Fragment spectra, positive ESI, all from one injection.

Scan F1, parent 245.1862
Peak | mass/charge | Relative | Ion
1 | 79.0545 | 3 | 
2 | 86.0966 | 2 | 
3 | 96.0808 | 7 | C6H10N+
4 | 97.0648 | 4 | C6H9O+
5 | 100.0757 | 3 | 
6 | 107.0857 | 2 | 
7 | 109.0650 | 2 | 
8 | 114.0915 | 82 | C6H12NO+
9 | 115.0755 | 4 | C6H11O2+
10 | 121.1014 | 2 | 
11 | 123.0804 | 2 | 
12 | 125.0598 | 2 | 
13 | 132.1020 | 24 | C6H14NO2+
14 | 139.0750 | 2 | 
15 | 167.0702 | 2 | 
16 | 200.0709 | 2 | 
17 | 209.1647 | 2 | 
18 | 227.1097 | 2 | 
19 | 227.1756 | 17 | C12H23N2O2+
20 | 228.1597 | 89 | C12H22NO3+
21 | 245.1863 | 100 | C12H25N2O3+ precursor
-> [M+H]+ of C12H24N2O3, probably N-(6-aminohexanoyl)-6-aminohexanoic acid, NCCCCCC(=O)NCCCCCC(=O)O. Likely class: Fatty Acyls. Estimated probability 0.73. It comes off at 139 s.
Candidates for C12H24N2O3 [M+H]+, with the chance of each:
  N-(6-aminohexanoyl)-6-aminohexanoic acid, NCCCCCC(=O)NCCCCCC(=O)O (0.73)
  not listed (0.27)

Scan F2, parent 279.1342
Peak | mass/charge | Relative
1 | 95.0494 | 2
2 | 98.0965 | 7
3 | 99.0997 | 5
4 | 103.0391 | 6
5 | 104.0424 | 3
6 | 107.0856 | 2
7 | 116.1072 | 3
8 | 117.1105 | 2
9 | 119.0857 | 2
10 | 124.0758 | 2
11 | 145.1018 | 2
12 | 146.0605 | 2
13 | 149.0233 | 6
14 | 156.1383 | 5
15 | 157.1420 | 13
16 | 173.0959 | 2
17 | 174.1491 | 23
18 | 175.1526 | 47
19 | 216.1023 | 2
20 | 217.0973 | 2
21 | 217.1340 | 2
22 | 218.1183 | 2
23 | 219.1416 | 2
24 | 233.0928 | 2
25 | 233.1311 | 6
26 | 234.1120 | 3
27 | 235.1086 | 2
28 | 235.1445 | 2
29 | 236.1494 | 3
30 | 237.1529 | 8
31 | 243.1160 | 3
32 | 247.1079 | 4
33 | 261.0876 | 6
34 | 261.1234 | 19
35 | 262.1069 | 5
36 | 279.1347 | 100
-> Ion formula C14H19N2O4+; adduct and structure open. This scan alone may not settle the call. It comes off at 142 s.

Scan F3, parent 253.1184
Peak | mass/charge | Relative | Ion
1 | 87.0443 | 5 | C4H7O2+
2 | 87.0554 | 4 | 
3 | 89.0599 | 7 | C4H9O2+
4 | 103.0391 | 12 | C4H7O3+
5 | 120.0809 | 80 | C8H10N+
6 | 124.0760 | 2 | 
7 | 131.0494 | 2 | 
8 | 133.0859 | 4 | C6H13O3+
9 | 133.1016 | 2 | 
10 | 144.0808 | 2 | 
11 | 149.0600 | 2 | 
12 | 162.0913 | 6 | C10H12NO+
13 | 166.0865 | 100 | C9H12NO2+
14 | 190.0865 | 2 | 
15 | 207.1132 | 25 | C11H15N2O2+
16 | 208.0971 | 3 | 
17 | 218.0146 | 2 | 
18 | 235.1103 | 17 | 
19 | 236.0918 | 2 | 
20 | 236.1281 | 3 | 
21 | 253.1192 | 38 | C12H17N2O4+ precursor
-> Likely Ser-phe, NC(CO)C(=O)NC(Cc1ccccc1)C(=O)O or a close isomer (C12H16N2O4, [M+H]+). Likely class: Carboxylic acids and derivatives. Estimated probability 0.89. It comes off at 140 s.
Candidates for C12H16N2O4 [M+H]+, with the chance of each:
  Ser-phe, NC(CO)C(=O)NC(Cc1ccccc1)C(=O)O (0.89)
  not listed (0.11)

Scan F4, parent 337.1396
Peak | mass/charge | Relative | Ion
1 | 76.0399 | 3 | 
2 | 93.0705 | 3 | 
3 | 99.0445 | 3 | 
4 | 120.0809 | 100 | C8H10N+
5 | 122.0609 | 3 | 
6 | 123.0811 | 3 | 
7 | 124.0761 | 3 | 
8 | 133.0606 | 10 | C4H9N2O3+
9 | 136.0762 | 3 | 
10 | 145.1021 | 3 | 
11 | 147.0806 | 3 | 
12 | 159.1175 | 3 | 
13 | 166.0868 | 5 | C9H12NO2+
14 | 177.1025 | 63 | C10H13N2O+
15 | 187.1118 | 3 | 
16 | 199.1127 | 3 | 
17 | 205.0978 | 15 | C11H13N2O2+
18 | 223.1080 | 9 | C11H15N2O3+
19 | 230.1184 | 3 | 
20 | 262.1198 | 3 | 
21 | 273.0871 | 4 | 
22 | 273.1234 | 5 | C15H17N2O3+
23 | 274.1091 | 4 | 
24 | 275.1402 | 3 | 
25 | 277.1181 | 4 | C14H17N2O4+
26 | 291.1355 | 9 | 
27 | 293.1509 | 4 | 
28 | 301.1172 | 9 | 
29 | 301.1495 | 3 | 
30 | 302.1046 | 3 | 
31 | 305.1134 | 3 | 
32 | 319.0922 | 6 | 
33 | 319.1307 | 37 | 
34 | 320.1149 | 6 | 
35 | 320.1598 | 3 | 
36 | 337.1410 | 81 | C16H21N2O6+ precursor
-> Likely formula C16H20N2O6 ([M+H]+, ion C16H21N2O6+). Estimated probability 0.86. It comes off at 142 s.

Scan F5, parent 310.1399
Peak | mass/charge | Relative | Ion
1 | 87.0554 | 12 | C3H7N2O+
2 | 120.0809 | 51 | C8H10N+
3 | 144.0809 | 6 | C10H10N+
4 | 162.0914 | 15 | C10H12NO+
5 | 166.0859 | 3 | 
6 | 207.1131 | 100 | C11H15N2O2+
7 | 223.1079 | 7 | C11H15N2O3+
8 | 235.1079 | 11 | C12H15N2O3+
9 | 265.1183 | 2 | 
10 | 292.1212 | 4 | 
11 | 293.1126 | 5 | C14H17N2O5+
12 | 293.1476 | 3 | 
-> Likely Ser-Phe-Gly, NC(CO)C(=O)NC(Cc1ccccc1)C(=O)NCC(=O)O or a close isomer (C14H19N3O5, [M+H]+). Likely class: Polypeptides. Estimated probability 0.75. It comes off at 141 s.
Candidates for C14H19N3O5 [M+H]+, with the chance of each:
  Ser-Phe-Gly, NC(CO)C(=O)NC(Cc1ccccc1)C(=O)NCC(=O)O (0.75)
  not listed (0.25)

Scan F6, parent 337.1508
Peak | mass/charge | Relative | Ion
1 | 76.0396 | 6 | C2H6NO2+
2 | 120.0809 | 100 | C8H10N+
3 | 133.0608 | 14 | C4H9N2O3+
4 | 177.1024 | 96 | C10H13N2O+
5 | 205.0975 | 20 | C11H13N2O2+
6 | 223.1080 | 3 | 
7 | 262.1190 | 4 | 
8 | 273.1211 | 2 | 
9 | 274.1057 | 3 | 
10 | 275.1390 | 2 | 
11 | 277.1177 | 3 | 
12 | 290.1140 | 4 | C14H16N3O4+
13 | 291.1335 | 3 | 
14 | 301.1178 | 5 | 
15 | 302.1013 | 2 | 
16 | 305.1134 | 2 | 
17 | 319.0913 | 3 | 
18 | 319.1283 | 19 | 
19 | 320.1187 | 3 | 
-> Tentatively NCC(=O)NC(Cc1ccccc1)C(=O)NCC(=O)NCC(=O)O or a related isomer (C15H20N4O5, [M+H]+). Likely class: Polypeptides. Estimated probability 0.65. It comes off at 140 s.
Candidates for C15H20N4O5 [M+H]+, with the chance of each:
  NCC(=O)NC(Cc1ccccc1)C(=O)NCC(=O)NCC(=O)O (0.65)
  not listed (0.35)

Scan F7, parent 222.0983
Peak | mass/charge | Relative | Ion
1 | 88.0758 | 12 | C4H10NO+
2 | 91.0543 | 4 | C7H7+
3 | 102.0914 | 7 | C5H12NO+
4 | 104.0705 | 1 | 
5 | 104.9828 | 2 | 
6 | 107.0856 | 8 | C8H11+
7 | 111.0804 | 1 | 
8 | 116.0707 | 13 | 
9 | 116.1072 | 1 | 
10 | 130.0686 | 5 | C6H12NS+
11 | 130.0863 | 1 | 
12 | 147.0300 | 1 | 
13 | 148.0792 | 52 | C6H14NOS+
14 | 162.0910 | 2 | 
15 | 176.1063 | 2 | 
16 | 178.1224 | 1 | 
17 | 180.0518 | 2 | 
18 | 204.0865 | 2 | 
19 | 204.1022 | 3 | 
20 | 205.0532 | 1 | 
21 | 222.0978 | 100 | C9H20NOS2+ precursor
-> Best ion formula, uncertain: C9H20NOS2+. This spectrum alone may not be enough to confirm it. Estimated probability 0.68. It comes off at 139 s.
Candidates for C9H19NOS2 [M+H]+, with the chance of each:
  CC(O)CN1CC(C)SSC(C)C1 (in silico) (0.11)
  not listed (0.89)

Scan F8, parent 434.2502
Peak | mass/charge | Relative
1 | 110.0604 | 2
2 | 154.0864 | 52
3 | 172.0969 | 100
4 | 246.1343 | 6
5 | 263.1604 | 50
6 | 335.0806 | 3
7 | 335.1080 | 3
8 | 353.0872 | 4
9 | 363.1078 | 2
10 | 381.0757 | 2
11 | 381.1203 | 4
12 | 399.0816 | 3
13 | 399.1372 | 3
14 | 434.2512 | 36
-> Low-mass fragments fit 172.0969 C8H14NO3+, 154.0864 C8H12NO2+. Formula candidates: C19H36N3O8+ (61% of fragment height). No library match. It comes off at 139 s.

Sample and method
Source given for the study: environmental samples
MS platform: Q Exactive
Study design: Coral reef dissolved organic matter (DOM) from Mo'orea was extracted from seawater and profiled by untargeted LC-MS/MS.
Method: Q Exactive LC-MS/MS, PPL extract
Setting: coral reef, Mo'orea
Material: seawater DOM (PPL extract)
Dataset: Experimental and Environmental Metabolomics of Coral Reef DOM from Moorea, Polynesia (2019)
